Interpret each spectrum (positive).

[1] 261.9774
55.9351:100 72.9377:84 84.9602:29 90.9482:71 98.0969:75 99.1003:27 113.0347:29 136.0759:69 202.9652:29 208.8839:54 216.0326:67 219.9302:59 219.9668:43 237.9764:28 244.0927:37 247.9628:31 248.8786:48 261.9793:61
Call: Neutral losses: C2H2O to 219.9668, C3H6 to 219.9302. Formula: undetermined. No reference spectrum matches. The spectrum may be mixed. Retention time: 2.5 min. Collision energy 40.

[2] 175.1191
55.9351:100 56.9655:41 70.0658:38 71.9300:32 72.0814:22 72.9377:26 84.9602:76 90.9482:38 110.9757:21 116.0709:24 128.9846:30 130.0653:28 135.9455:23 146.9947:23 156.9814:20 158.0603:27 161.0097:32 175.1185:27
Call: Fragment formulas: 116.0709 C5H10NO2+, 70.0658 C4H8N+. Tentative composition C6H15N4O2+. Much of the strong signal is not assigned to this ion. The spectrum may be mixed. Retention time: 2.5 min. Collision energy 40.

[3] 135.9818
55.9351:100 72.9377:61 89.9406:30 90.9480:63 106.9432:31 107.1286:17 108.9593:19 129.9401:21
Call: Likely inorganic or metal-containing ion. The spectrum may be mixed. Retention time: 2.5 min. Collision energy 40.

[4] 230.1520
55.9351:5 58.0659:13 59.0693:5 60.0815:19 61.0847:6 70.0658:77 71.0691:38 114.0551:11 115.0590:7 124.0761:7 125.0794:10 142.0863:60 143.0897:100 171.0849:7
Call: Fragments with one fitting formula: 124.0761 C7H10NO+, 114.0551 C5H8NO2+, 70.0658 C4H8N+, 60.0815 C3H10N+, 58.0659 C3H8N+. Often a marker: 70.0658 (proline immonium); isomers are possible. Formula: undetermined. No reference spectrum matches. The spectrum may be mixed. Retention time: 2.5 min. Collision energy 40.

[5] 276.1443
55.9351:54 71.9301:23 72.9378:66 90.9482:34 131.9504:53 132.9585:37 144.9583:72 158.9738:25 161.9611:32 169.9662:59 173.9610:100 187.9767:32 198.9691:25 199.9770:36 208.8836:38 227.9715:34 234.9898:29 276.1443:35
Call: Likely calcium adduct ion: CaC7H25N4O3Na+. The spectrum may be mixed. Retention time: 2.6 min. Collision energy 40.

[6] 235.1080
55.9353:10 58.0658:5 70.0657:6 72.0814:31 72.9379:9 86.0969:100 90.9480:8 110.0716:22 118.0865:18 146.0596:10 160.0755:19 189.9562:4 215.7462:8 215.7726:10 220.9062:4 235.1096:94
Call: Tentative composition C12H15N2O3+. This scan alone may not settle the call. The spectrum may be mixed. Retention time: 2.6 min. Collision energy 40.

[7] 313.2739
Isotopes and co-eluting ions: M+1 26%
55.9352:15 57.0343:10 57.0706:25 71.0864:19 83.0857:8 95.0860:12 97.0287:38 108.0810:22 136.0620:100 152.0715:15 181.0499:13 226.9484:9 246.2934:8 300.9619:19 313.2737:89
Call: Fragment formulas: 97.0287 C5H5O2+, 57.0706 C4H9+. Tentative composition C19H37O3+. Retention time: 2.6 min. Collision energy 40.

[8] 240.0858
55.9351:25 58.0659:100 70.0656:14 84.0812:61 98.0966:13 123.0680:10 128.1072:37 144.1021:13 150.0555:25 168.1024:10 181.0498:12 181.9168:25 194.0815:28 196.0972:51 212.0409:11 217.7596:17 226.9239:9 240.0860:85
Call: Neutral losses: CO2 to 196.0972. Peaks explained: 196.0972 C10H14NO3+, 194.0815 C10H12NO3+, 84.0812 C5H10N+, 58.0659 C3H8N+. Tentative composition C11H14NO5+. The spectrum may be mixed. Retention time: 2.6 min. Collision energy 40.

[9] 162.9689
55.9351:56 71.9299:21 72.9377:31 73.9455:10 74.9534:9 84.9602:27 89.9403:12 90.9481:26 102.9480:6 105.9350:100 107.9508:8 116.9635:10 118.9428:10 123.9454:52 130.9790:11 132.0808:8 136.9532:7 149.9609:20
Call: Likely inorganic or metal-containing ion. The spectrum may be mixed. Retention time: 2.6 min. Collision energy 40.

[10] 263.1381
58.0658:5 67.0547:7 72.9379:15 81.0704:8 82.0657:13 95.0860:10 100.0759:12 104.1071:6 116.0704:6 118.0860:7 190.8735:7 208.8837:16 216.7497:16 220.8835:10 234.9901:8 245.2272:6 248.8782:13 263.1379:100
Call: Fragments with one fitting formula: 100.0759 C5H10NO+, 95.0860 C7H11+, 82.0657 C5H8N+, 81.0704 C6H9+, 67.0547 C5H7+. Formula: undetermined. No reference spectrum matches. The spectrum may be mixed. Retention time: 2.6 min. Collision energy 40.

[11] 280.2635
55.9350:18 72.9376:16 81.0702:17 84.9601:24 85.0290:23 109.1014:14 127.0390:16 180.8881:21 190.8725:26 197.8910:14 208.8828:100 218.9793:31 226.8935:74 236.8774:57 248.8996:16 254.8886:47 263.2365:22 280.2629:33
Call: Fragments with one fitting formula: 109.1014 C8H13+, 81.0702 C6H9+. Formula: undetermined. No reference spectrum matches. The spectrum may be mixed. Retention time: 2.6 min. Collision energy 40.

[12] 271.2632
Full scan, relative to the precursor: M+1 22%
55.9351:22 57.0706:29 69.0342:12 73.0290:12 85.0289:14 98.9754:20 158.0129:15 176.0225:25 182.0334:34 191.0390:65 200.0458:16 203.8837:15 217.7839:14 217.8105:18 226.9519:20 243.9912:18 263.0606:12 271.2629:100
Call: Main product ions: 73.0290 C3H5O2+, 57.0706 C4H9+. C17H35O2+; most likely C17H34O2 as [M+H]+. No structure assigned. Much of the strong signal is not assigned to this ion. Retention time: 2.6 min. Collision energy 40.

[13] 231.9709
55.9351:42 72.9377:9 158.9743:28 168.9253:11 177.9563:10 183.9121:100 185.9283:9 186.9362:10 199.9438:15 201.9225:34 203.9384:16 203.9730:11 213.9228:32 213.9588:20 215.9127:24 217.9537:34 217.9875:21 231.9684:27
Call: Likely inorganic or metal-containing ion. The spectrum may be mixed. Retention time: 2.6 min. Collision energy 40.

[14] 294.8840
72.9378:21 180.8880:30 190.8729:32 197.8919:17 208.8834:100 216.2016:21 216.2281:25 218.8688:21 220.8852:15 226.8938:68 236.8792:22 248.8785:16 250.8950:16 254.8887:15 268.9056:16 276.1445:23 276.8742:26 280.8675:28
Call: Likely inorganic or metal-containing ion. The spectrum may be mixed. Retention time: 2.6 min. Collision energy 40.

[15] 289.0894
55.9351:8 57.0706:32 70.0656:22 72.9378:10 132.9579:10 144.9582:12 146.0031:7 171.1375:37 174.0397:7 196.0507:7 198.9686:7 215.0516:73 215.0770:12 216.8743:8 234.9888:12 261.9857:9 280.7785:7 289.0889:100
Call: Fragments with one fitting formula: 70.0656 C4H8N+, 57.0706 C4H9+. Often a marker: 70.0656 (proline immonium); isomers are possible. Formula: undetermined. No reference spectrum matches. The spectrum may be mixed. Retention time: 2.6 min. Collision energy 40.

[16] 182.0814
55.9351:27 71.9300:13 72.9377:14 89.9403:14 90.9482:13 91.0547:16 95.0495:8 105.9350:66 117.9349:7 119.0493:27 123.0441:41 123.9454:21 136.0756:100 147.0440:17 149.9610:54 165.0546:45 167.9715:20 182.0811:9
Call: Neutral losses: NH3 to 165.0546, CH2O2 to 136.0756. Assigned ions: 165.0546 C9H9O3+, 136.0756 C8H10NO+. [M+H]+ of C9H11NO3, probably Tyrosine, NC(Cc1ccc(O)cc1)C(=O)O. Likely class: Carboxylic acids and derivatives. The spectrum may be mixed. Retention time: 2.6 min. Collision energy 40.
Possible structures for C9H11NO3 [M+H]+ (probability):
Tyrosine, NC(Cc1ccc(O)cc1)C(=O)O (70%)
none of these (30%)

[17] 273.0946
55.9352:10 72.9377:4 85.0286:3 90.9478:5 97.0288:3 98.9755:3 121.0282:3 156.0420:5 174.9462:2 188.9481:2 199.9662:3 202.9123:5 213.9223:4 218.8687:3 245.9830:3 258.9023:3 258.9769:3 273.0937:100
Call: Likely inorganic or metal-containing ion. This scan alone may not settle the call. Retention time: 2.6 min. Collision energy 40.

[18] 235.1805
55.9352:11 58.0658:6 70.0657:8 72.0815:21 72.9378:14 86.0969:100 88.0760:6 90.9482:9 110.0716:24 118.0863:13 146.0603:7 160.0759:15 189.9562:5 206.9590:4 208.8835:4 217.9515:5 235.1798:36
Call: Fragments: 86.0969 C5H12N+, 72.0815 C4H10N+. C14H23N2O+; most likely C14H22N2O as [M+H]+. No structure assigned. Likely class: Carboxylic acids and derivatives. The spectrum may be mixed. Retention time: 2.6 min. Collision energy 40.

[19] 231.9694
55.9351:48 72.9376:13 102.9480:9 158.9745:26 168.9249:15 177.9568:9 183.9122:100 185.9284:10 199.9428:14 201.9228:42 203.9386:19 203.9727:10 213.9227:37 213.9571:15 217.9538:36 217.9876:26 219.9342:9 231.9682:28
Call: Likely inorganic or metal-containing ion. The spectrum may be mixed. Retention time: 2.6 min. Collision energy 40.

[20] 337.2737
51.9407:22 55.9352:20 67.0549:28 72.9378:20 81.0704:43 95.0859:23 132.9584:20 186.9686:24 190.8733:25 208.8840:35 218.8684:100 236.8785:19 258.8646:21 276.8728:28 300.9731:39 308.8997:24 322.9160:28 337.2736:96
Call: Peaks explained: 81.0704 C6H9+, 67.0549 C5H7+. Tentative composition C21H37O3+. Much of the strong signal is not assigned to this ion. The spectrum may be mixed. Retention time: 2.6 min. Collision energy 40.

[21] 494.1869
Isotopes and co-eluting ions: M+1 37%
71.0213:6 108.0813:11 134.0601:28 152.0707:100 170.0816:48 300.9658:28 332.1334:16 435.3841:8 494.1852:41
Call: Neutral losses: C12H20O10 to 170.0816. Fragments: 170.0816 C8H12NO3+, 152.0707 C8H10NO2+. [M+H]+ of C20H31NO13; a weak lead is Cc1ncc(CO)c(COC2OC(COC3OC(CO)C(O)C(O)C3O)C(O)C(O)C2O)c1O or something close to it. Retention time: 2.6 min. Collision energy 40.
Possible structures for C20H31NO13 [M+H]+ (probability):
Cc1ncc(COC2OC(CO)C(OC3OC(CO)C(O)C(O)C3O)C(O)C2O)c(CO)c1O (19%)
Cc1ncc(CO)c(COC2OC(COC3OC(CO)C(O)C(O)C3O)C(O)C(O)C2O)c1O (18%)
Cc1ncc(COC2OC(COC3OC(CO)C(O)C(O)C3O)C(O)C(O)C2O)c(CO)c1O (in silico) (5%)
Cc1ncc(COC2(COC3(CO)OC(CO)C(O)C3O)OC(CO)C(O)C2O)c(CO)c1O (3%)
none of these (55%)

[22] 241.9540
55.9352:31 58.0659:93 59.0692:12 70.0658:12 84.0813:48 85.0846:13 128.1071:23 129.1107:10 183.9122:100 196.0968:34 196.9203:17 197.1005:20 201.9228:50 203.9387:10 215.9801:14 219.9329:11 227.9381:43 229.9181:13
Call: Likely iron adduct ion: FeC4H10O6S+. The spectrum may be mixed. Retention time: 2.6 min. Collision energy 40.

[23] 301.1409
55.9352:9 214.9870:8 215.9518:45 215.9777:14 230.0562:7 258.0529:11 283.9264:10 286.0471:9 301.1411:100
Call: The ion is C16H22NaO4+. This ion alone may not settle the call. The spectrum may be mixed. Retention time: 2.6 min. Collision energy 40.

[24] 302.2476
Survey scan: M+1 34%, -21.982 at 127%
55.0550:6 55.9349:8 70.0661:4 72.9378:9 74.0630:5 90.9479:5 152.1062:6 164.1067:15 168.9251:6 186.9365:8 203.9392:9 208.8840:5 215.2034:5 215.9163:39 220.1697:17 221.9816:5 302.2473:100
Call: Tentative composition C20H32NO+. This scan alone may not settle the call. Retention time: 2.6 min. Collision energy 40.

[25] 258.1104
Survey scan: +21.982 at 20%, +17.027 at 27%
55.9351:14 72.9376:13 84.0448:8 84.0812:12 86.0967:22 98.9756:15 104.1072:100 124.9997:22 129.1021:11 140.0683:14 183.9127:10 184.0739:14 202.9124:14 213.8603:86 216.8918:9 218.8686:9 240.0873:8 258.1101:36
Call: Fragment formulas: 184.0739 C5H15NO4P+, 124.9997 C2H6O4P+, 104.1072 C5H14NO+, 86.0967 C5H12N+, 84.0812 C5H10N+, 84.0448 C4H6NO+. The ion is C8H21NO6P+. Retention time: 2.6 min. Collision energy 40.

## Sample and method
Organism: Triticum aestivum
Instrument: Thermo Q Exactive HF-X Orbitrap
Sample metadata: material: grain; strain: Zhoumai 22; extract: 80% methanol; method: positive polarity, C18; cultivar: ZM22; chromatography: Reversed phase; Thermo Hypersil GOLD C18 (100 x 2.1mm, 1.9um)
Title: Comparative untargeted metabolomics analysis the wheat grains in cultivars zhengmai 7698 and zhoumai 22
